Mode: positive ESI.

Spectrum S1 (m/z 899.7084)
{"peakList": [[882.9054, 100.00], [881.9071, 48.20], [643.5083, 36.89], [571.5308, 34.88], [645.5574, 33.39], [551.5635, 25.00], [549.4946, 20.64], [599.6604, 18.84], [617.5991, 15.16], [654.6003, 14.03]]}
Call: Ion formula C57H96NaO6+; adduct and structure open. A better scan would help confirm this. RT = 4169 s

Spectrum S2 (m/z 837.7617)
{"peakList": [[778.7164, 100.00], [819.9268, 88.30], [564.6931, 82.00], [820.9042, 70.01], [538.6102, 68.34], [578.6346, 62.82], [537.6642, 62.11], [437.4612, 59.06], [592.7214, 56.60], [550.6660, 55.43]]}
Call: Best ion formula, uncertain: C51H101N2O6+. This ion alone may not settle the call. RT = 4225 s

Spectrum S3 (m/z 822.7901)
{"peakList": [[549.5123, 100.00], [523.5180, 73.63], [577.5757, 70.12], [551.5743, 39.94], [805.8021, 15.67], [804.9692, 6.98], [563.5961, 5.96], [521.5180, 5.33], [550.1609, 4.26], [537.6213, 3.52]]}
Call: Best ion formula, uncertain: C52H104NO5+. RT = 4319 s

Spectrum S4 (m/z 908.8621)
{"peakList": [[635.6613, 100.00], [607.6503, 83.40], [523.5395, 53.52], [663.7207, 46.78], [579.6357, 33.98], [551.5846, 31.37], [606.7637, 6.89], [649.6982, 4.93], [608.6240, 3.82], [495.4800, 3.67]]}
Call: Best ion formula, uncertain: C57H114NO6+. RT = 4389 s

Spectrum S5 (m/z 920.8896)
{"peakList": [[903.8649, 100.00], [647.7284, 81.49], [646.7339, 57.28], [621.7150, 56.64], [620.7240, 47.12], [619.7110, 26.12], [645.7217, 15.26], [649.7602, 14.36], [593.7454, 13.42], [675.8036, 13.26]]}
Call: Best ion formula, uncertain: C59H116NO5+. What was isolated is the M+2 isotope of that ion. RT = 4408 s

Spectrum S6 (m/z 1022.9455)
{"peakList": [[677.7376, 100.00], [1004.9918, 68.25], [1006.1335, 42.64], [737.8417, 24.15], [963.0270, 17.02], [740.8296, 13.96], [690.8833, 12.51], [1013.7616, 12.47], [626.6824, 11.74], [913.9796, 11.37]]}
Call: Best ion formula, uncertain: C65H125NNaO5+. This ion alone may not settle the call. RT = 4464 s

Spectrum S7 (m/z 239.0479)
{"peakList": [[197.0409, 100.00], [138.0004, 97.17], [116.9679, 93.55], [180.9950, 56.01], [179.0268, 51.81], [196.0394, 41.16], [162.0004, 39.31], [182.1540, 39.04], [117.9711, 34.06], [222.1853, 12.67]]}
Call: Precursor loses C2H4O2 to 179.0268. RT = 4898 s

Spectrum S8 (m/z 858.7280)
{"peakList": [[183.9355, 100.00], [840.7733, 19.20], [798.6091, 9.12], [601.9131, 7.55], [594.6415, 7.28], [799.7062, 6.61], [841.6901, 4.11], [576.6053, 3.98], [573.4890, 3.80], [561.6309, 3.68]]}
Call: Best ion formula, uncertain: C50H101NO7P+. A better scan would help confirm this. Some main peaks are unassigned, so the spectrum may be mixed. RT = 5034 s

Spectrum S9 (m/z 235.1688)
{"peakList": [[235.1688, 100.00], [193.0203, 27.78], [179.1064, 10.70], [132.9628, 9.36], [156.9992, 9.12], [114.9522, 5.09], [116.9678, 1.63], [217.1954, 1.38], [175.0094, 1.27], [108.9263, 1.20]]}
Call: Best ion formula, uncertain: C15H23O2+. This spectrum alone may not be enough to confirm it. RT = 5105 s

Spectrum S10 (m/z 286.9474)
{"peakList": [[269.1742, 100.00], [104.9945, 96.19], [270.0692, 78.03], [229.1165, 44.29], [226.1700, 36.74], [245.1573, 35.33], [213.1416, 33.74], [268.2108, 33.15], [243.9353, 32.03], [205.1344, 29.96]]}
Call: Not annotated. RT = 5158 s

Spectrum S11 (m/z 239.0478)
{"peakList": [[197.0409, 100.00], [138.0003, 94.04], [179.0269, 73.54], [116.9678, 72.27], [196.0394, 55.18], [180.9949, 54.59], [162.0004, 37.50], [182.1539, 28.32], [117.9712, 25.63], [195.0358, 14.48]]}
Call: Precursor loses C2H4O2 to 179.0269. RT = 5331 s

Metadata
Source: Homo sapiens
MS platform: LTQ Orbitrap Velos
Preparation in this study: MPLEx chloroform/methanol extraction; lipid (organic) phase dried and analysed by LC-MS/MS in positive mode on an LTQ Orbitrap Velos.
Material: Calu-3 2B4 cells
Time: 12 hours
Method: lipidomics, positive mode
Treatment: MERS-CoV expressing RFP infection
Title: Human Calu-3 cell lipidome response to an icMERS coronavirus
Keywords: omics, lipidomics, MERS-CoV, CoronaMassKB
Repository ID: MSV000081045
